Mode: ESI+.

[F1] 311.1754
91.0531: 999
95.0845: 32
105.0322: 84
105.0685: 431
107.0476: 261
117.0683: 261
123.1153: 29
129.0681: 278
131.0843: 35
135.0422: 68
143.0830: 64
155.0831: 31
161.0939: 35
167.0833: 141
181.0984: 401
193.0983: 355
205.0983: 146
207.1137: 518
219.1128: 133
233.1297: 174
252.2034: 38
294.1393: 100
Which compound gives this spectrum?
Tentative composition C19H23N2O2+. This scan alone may not settle the call. It comes off at 16.6 min.

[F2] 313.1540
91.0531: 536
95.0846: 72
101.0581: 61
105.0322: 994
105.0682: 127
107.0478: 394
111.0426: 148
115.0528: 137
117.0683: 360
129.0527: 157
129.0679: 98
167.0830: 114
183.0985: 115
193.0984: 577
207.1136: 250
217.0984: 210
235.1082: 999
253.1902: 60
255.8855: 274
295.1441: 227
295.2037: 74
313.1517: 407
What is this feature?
Losses from the precursor: H2O to 295.1441, C6H6 to 235.1082. No confident formula. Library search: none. It comes off at 17.1 min.

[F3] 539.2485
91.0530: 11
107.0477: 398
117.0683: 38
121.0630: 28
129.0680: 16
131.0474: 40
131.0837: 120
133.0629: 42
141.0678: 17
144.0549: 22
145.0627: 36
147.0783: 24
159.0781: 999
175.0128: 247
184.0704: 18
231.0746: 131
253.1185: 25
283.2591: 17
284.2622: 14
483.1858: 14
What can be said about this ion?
[M+Na]+ of C29H35F3N2O3, probably Siponimod, CCc1cc(C(C)=NOCc2ccc(C3CCCCC3)c(C(F)(F)F)c2)ccc1CN1CC(C(=O)O)C1. This scan alone may not settle the call. (p = 0.88). It comes off at 25.1 min.
Assigned peaks: 159.0781 = C9H12NaO+; 133.0629 = C7H10NaO+; 107.0477 = C5H8NaO+
Structure candidates for C29H35F3N2O3 [M+Na]+, most likely first: Siponimod, CCc1cc(C(C)=NOCc2ccc(C3CCCCC3)c(C(F)(F)F)c2)ccc1CN1CC(C(=O)O)C1, p=0.88; not listed, p=0.12

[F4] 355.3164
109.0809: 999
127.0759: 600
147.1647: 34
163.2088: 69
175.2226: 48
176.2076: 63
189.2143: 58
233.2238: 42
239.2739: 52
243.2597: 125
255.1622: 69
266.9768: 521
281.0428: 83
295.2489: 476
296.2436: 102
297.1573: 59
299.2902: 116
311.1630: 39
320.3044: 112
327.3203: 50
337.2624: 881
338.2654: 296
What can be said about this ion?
Losses from the precursor: C3H9N to 296.2436. Low-mass fragments fit 127.0759 C7H11O2+. No confident formula. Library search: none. It comes off at 24.7 min.

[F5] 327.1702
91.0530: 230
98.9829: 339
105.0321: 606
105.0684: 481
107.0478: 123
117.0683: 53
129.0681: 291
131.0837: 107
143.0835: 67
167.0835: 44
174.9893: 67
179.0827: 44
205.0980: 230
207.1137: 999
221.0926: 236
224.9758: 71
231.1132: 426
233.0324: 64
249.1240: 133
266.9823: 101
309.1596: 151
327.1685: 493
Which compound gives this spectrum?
Tentative composition C19H23N2O3+. This scan alone may not settle the call. It comes off at 17.2 min.

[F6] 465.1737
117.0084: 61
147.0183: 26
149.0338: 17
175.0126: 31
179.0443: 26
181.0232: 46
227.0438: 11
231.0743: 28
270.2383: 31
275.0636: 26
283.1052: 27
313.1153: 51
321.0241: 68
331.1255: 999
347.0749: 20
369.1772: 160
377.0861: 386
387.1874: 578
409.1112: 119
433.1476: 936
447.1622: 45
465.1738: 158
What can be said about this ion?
Losses from the precursor: CH4O to 433.1476, C4H8 to 409.1112. No confident formula. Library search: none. It comes off at 16.8 min.

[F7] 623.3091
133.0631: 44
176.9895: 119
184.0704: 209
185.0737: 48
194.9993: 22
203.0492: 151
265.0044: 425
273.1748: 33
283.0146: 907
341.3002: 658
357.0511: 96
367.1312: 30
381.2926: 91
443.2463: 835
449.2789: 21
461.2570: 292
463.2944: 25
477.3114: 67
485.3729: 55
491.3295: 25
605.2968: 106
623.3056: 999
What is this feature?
Losses from the precursor: H2O to 605.2968, C6H10O5 to 461.2570, C6H12O6 to 443.2463. No confident formula. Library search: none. It comes off at 20.0 min.

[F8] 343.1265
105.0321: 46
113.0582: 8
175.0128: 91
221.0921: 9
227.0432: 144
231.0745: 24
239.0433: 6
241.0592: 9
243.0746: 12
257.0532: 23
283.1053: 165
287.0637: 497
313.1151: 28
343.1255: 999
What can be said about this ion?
Losses from the precursor: C4H8 to 287.0637, C2H4O2 to 283.1053. No confident formula. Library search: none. It comes off at 12.1 min.

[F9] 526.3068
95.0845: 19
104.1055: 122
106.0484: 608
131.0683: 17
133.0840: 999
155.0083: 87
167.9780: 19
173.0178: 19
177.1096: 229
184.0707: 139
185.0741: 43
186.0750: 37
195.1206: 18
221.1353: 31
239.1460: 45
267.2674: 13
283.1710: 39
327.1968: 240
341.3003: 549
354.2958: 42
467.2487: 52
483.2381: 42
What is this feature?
Tentative composition C33H40N3O3+. This scan alone may not settle the call. It comes off at 20.4 min.

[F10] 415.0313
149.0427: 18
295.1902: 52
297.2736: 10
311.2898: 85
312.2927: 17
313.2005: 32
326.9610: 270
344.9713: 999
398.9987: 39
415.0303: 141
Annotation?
Reads as inorganic or metal-containing ion. (p = 0.80). It comes off at 25.1 min.

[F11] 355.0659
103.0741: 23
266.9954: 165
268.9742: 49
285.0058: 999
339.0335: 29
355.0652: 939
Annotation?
Reads as siloxane background ion. (p = 0.95). It comes off at 22.2 min.

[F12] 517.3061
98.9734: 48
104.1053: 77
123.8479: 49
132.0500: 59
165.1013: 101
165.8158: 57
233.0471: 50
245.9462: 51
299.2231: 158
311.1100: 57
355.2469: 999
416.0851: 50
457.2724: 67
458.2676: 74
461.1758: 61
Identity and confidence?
Tentative composition C25H51KO6P+. This ion alone may not settle the call. It comes off at 24.0 min.

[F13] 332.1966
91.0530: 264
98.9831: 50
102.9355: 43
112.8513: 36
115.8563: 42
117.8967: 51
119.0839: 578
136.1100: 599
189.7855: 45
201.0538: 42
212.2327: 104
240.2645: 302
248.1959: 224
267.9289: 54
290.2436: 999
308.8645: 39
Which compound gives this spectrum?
Tentative composition C18H26N3O3+. The call may need more than this one scan. It comes off at 15.2 min.

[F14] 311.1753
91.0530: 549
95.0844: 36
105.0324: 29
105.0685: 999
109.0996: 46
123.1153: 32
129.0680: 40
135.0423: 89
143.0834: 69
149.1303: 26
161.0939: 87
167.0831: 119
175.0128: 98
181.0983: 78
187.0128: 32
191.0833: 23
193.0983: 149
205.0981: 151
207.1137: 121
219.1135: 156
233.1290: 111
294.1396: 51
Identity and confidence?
Tentative composition C19H23N2O2+. This scan alone may not settle the call. It comes off at 18.3 min.

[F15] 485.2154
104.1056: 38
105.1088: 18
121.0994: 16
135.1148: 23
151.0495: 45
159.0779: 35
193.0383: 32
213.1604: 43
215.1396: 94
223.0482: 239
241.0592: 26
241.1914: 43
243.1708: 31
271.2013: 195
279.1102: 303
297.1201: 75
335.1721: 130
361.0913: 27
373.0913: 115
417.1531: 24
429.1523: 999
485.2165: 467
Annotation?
Tentative composition C25H34NaO8+. This scan alone may not settle the call. (p = 0.68). It comes off at 22.8 min.
Assigned peaks: 485.2165 = C25H34NaO8+ (precursor); 429.1523 = C21H26NaO8+ (C4H8 lost); 373.0913 = C17H18NaO8+; 215.1396 = C13H20NaO+

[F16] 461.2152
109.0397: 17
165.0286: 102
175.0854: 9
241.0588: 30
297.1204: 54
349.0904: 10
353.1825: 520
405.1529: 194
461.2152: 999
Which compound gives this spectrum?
Losses from the precursor: C4H8 to 405.1529. No confident formula. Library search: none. It comes off at 11.5 min.

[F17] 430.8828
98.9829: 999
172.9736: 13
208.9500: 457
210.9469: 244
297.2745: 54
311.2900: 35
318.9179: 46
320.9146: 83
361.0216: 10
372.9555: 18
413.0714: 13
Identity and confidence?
Reads as inorganic or metal-containing ion. (p = 0.80). It comes off at 25.0 min.

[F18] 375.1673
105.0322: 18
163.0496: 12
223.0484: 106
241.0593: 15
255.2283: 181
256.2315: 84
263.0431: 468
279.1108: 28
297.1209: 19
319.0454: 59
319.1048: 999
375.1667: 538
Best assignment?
Losses from the precursor: C4H8 to 319.1048. Tentative formulas, best first: C16H28N2O6P+, score 0.30. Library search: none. It comes off at 16.9 min.

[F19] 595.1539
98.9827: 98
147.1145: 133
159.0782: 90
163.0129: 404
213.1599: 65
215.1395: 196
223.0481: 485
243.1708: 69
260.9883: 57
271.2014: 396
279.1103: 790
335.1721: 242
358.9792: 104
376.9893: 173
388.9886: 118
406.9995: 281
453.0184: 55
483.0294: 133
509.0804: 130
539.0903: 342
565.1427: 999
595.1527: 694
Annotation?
Losses from the precursor: CH2O to 565.1427, C4H8 to 539.0903. No confident formula. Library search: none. It comes off at 14.9 min.

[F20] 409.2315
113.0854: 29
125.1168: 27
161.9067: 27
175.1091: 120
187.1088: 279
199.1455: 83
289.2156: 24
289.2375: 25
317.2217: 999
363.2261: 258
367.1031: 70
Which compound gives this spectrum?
Losses from the precursor: CH2O2 to 363.2261. Tentative formulas, best first: C21H33N2O6+, score 0.29. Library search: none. It comes off at 11.6 min.

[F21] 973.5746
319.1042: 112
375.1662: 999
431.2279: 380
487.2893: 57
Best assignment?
Tentative composition C54H82N2NaO12+. This scan alone may not settle the call. (p = 0.71). It comes off at 13.9 min.
Assigned peaks: 431.2279 = C21H35O9+; 319.1042 = C17H16N2NaO3+

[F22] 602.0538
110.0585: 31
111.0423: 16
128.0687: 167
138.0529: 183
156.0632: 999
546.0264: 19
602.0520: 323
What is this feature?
Tentative formulas, best first: C27H17NNaO14+, score 0.12. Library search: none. It comes off at 18.8 min.

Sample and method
Organism: Homo sapiens
Acquired on: LTQ Orbitrap Velos
Run details: method: lipidomics LC-MS/MS, positive mode, C18 column, LTQ Orbitrap Velos; treatment: pandemic H1N1 influenza virus (Cal04); extract: MPLEx chloroform/methanol, organic phase (lipids); strain: Calu-3; time: 48 h; material: cultured lung cells, lipid extract
Title: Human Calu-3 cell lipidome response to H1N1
Tags: omics, lipidomics, H7N9
